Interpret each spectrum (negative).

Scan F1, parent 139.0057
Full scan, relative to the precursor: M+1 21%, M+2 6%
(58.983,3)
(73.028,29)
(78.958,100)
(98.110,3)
Reads as inorganic or metal-containing ion. Confidence 0.65. Elutes at 11.4 min. Collision energy 35.

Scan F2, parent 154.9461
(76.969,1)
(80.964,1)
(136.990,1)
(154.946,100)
Reads as inorganic or metal-containing ion. This scan alone may not settle the call. Confidence 0.78. Elutes at 11.5 min. Collision energy 35.

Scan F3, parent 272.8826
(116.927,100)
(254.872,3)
Reads as inorganic or metal-containing ion. Confidence 0.80. Elutes at 11.5 min. Collision energy 40.

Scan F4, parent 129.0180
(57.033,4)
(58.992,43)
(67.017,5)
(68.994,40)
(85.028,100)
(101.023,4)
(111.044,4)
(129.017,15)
Best ion formula, uncertain: C5H5O4-. The spectrum may be mixed. Elutes at 11.5 min. Collision energy 35.

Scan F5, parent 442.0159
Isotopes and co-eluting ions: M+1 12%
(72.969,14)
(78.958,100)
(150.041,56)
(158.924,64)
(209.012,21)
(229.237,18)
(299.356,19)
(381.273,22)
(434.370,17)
[M-H]- of C10H15N5O11P2, probably Guanosine diphosphate, Nc1nc(=O)c2ncn(C3OC(COP(=O)(O)OP(=O)(O)O)C(O)C3O)c2[nH]1. Elutes at 11.5 min. Collision energy 35.

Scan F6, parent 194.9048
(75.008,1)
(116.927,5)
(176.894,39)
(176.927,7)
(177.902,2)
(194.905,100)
Reads as inorganic or metal-containing ion. Confidence 0.80. Elutes at 11.6 min. Collision energy 35.

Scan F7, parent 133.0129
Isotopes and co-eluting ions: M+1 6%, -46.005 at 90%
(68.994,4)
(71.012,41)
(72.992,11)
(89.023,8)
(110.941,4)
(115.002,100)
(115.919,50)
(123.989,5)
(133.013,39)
Neutral losses: H2O to 115.002, C2H4O2 to 72.992. No formula scored well. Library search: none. Elutes at 11.6 min. Collision energy 35.

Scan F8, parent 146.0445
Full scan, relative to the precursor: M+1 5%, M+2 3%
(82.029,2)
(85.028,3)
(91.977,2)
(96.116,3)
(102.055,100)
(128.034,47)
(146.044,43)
Neutral losses: H2O to 128.034, CO2 to 102.055. No formula scored well. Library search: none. Elutes at 11.7 min. Collision energy 35.

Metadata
Organism: Mus musculus
Acquired on: Thermo Q Exactive Orbitrap
Genotype: wild type
Method: HILIC, polarity switching, 13C-glucose tracing
Material: placenta
Run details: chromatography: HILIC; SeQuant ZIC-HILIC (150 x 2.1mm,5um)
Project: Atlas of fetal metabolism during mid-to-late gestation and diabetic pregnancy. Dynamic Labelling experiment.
